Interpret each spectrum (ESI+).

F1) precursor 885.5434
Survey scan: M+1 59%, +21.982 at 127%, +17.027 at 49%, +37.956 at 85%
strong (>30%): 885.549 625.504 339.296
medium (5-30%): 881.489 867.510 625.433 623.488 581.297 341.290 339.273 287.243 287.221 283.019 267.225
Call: C47H82O13P+; most likely C47H81O13P as [M+H]+. No structure assigned. This scan alone may not settle the call. RT = 3.3 min.
Peak assignments: 283.019 = C8H12O9P+; 287.221 = C16H31O4+; 623.488 = C37H67O7+; 625.433 = C35H61O9+; 625.504 = C37H69O7+; 885.549 = C47H82O13P+ (precursor)

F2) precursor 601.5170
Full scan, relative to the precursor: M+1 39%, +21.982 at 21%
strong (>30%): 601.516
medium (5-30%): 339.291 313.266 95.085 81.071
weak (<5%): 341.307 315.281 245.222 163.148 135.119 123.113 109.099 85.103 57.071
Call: Tentative composition C39H69O4+. This spectrum alone may not be enough to confirm it. RT = 3.3 min

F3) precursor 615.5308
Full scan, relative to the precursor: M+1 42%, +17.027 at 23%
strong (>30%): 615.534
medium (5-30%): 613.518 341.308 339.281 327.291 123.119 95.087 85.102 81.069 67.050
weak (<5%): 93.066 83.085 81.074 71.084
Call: By mass alone: 95.087 C7H11+, 85.102 C6H13+, 83.085 C6H11+. Formula: undetermined. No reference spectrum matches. RT = 3.3 min

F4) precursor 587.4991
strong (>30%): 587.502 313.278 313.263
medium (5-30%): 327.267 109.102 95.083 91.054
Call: Tentative composition C38H67O4+. This scan alone may not settle the call. RT = 3.3 min

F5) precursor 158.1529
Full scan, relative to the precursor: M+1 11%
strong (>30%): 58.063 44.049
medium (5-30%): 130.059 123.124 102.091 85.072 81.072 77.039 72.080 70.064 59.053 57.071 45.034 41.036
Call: Tentative composition C9H20NO+. Much of the strong signal is not assigned to this ion. RT = 3.3 min

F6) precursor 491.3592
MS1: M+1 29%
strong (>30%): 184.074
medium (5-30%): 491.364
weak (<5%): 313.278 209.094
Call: Tentative composition C25H52N2O5P+. Another ion of the same compound would help confirm this. RT = 3.3 min

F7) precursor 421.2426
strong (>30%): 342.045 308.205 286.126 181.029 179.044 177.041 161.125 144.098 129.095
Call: C21H33N4O5+; most likely C21H32N4O5 as [M+H]+. No structure assigned. Likely class: Polypeptides. This scan alone may not settle the call. The spectrum may be mixed. RT = 3.3 min.
Possible structures for C21H32N4O5 [M+H]+ (probability): COC(=O)C(CCCCN)NC(=O)C(Cc1ccccc1)NC(=O)C(C)NC(C)=O (in silico) 0.19; something else 0.81
Peak assignments: 177.041 = C7H5N4O2+; 179.044 = C8H7N2O3+

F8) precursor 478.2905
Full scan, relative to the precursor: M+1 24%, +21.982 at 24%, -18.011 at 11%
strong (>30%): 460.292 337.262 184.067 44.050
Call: A weak lead: LPE 18:2, C23H44NO7P, [M+H]+. This scan alone may not settle the call. RT = 3.3 min.
Peak assignments: 44.050 = C2H6N+

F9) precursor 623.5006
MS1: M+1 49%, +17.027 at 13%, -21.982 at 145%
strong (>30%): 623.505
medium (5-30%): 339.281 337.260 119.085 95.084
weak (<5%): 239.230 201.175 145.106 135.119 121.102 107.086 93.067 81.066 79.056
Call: By mass alone: 121.102 C9H13+, 107.086 C8H11+, 79.056 C6H7+. Formula: undetermined. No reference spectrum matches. RT = 3.3 min

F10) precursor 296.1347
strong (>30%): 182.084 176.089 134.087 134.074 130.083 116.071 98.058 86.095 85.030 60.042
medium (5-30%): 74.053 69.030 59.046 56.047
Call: Losses from the precursor: C6H12O6 to 116.071. By mass alone: 116.071 C5H10NO2+, 86.095 C5H12N+. Possible markers: 86.095 (leucine or isoleucine immonium). Formula: undetermined. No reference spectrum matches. RT = 3.3 min

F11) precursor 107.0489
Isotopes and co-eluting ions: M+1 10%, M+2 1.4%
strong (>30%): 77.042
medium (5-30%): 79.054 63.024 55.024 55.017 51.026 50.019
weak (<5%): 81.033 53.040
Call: Tentative composition C7H7O+. May be an in-source fragment. RT = 3.3 min

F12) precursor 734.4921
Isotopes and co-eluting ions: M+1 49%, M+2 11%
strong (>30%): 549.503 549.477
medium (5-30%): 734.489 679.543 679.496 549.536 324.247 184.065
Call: Tentative composition C38H73NO10P+. This scan alone may not settle the call. RT = 3.3 min.
Peak assignments: 679.496 = C36H72O9P+ (C2HNO lost); 734.489 = C38H73NO10P+ (precursor)

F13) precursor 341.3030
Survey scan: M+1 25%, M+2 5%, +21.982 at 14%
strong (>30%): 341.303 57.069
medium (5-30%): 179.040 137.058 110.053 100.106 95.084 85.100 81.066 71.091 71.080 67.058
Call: A weak lead: MG 18:0, C21H42O4, [M+H-H2O]+. RT = 3.3 min

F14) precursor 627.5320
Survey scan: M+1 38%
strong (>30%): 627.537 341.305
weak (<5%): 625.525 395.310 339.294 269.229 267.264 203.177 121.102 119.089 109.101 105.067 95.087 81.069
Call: By mass alone: 121.102 C9H13+, 109.101 C8H13+, 95.087 C7H11+. Formula: undetermined. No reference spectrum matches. RT = 3.3 min

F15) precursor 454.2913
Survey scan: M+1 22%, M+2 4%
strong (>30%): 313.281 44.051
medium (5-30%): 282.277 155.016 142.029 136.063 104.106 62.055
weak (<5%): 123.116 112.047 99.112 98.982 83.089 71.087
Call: The ion is C21H45NO7P+. This scan alone may not settle the call. RT = 3.3 min

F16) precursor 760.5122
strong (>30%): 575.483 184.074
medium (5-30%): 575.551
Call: C40H75NO10P+; most likely C40H74NO10P as [M+H]+. No structure assigned. The spectrum may be mixed. RT = 3.3 min

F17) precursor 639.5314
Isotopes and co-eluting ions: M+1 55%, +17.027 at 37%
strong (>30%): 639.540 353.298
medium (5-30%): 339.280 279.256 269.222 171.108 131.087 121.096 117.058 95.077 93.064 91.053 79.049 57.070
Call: By mass alone: 121.096 C4H13N2O2+, 57.070 C4H9+. Formula: undetermined. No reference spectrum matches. RT = 3.3 min

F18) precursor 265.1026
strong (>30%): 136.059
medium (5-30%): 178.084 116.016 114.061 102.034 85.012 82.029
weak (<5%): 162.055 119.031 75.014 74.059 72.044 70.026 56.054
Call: Losses from the precursor: C5H7NO3 to 136.059. Candidate ion formulas, none certain: C9H17N2O7+ 0.80. If right, neutral C9H16N2O7, [M+H]+. If C9H17N2O7+: fragments: 136.059 C4H10NO4+, 102.034 C7H4N+, 82.029 C4H4NO+, 74.059 C3H8NO+. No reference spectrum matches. RT = 3.3 min

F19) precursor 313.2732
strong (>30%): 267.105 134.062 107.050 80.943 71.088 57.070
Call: Tentative composition C19H37O3+. This scan alone may not settle the call. Much of the strong signal is not assigned to this ion. RT = 3.3 min

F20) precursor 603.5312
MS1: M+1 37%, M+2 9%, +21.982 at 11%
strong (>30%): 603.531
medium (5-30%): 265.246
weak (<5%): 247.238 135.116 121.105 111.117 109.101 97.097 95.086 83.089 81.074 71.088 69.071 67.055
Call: Tentative composition C39H71O4+. RT = 3.4 min

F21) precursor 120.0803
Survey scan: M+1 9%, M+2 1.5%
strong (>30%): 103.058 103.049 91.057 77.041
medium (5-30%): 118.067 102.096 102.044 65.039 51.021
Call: Tentative composition C8H10N+. This scan alone may not settle the call. Much of the strong signal is not assigned to this ion. RT = 3.3 min

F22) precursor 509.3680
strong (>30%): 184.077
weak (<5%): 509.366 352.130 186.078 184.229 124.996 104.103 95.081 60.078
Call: C25H54N2O6P+; most likely C25H53N2O6P as [M+H]+. No structure assigned. RT = 3.4 min.
Possible structures for C25H53N2O6P [M+H]+ (probability): CCCCCCCCCCCCCCCC(=O)NCC(COP(=O)([O-])OCC[N+](C)(C)C)OC 0.06; something else 0.94
Peak assignments: 184.077 = C12H10NO+; 509.366 = C25H54N2O6P+ (precursor)

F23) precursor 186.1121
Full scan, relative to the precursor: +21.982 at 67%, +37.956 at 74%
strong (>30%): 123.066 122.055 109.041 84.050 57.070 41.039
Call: The ion is C9H16NO3+. This scan alone may not settle the call. Much of the strong signal is not assigned to this ion. RT = 3.3 min

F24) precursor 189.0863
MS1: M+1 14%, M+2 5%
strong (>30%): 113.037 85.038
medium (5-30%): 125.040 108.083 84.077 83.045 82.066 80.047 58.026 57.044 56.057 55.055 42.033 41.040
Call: Tentative composition C7H13N2O4+. RT = 3.4 min

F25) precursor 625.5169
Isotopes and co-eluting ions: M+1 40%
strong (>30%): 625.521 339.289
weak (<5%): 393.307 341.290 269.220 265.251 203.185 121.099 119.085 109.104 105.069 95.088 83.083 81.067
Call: C41H69O4+; most likely C41H70O5 as [M+H-H2O]+. No structure assigned. RT = 3.3 min.
Peak assignments: 105.069 = C8H9+; 119.085 = C9H11+; 265.251 = C18H33O+; 339.289 = C21H39O3+; 625.521 = C41H69O4+ (precursor)

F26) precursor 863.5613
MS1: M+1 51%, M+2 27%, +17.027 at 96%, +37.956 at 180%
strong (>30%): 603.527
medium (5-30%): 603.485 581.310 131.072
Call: C45H84O13P+; most likely C45H83O13P as [M+H]+. No structure assigned. RT = 3.3 min.
Peak assignments: 581.310 = C27H50O11P+

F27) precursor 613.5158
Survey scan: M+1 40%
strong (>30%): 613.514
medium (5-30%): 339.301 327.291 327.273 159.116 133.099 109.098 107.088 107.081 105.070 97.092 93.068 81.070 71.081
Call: Tentative composition C40H69O4+. RT = 3.3 min

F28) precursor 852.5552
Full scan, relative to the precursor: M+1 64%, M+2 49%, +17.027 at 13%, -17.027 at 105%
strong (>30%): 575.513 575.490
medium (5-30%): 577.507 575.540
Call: A weak lead: PI 34:2, C43H79O13P, [M+NH4]+. This scan alone may not settle the call. RT = 3.4 min.
Peak assignments: 575.540 = C38H71O3+

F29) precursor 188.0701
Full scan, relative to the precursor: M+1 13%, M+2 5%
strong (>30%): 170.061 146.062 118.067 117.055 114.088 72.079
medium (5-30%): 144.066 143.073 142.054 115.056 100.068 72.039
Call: The ion is C11H10NO2+. Much of the strong signal is not assigned to this ion. RT = 3.3 min

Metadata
Source: Homo sapiens
Acquired on: ABI Sciex 6600 TripleTOF
Material: Cultured cells
Strain: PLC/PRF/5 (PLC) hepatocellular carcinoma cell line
Genotype: circLARP2 knockout
Sample: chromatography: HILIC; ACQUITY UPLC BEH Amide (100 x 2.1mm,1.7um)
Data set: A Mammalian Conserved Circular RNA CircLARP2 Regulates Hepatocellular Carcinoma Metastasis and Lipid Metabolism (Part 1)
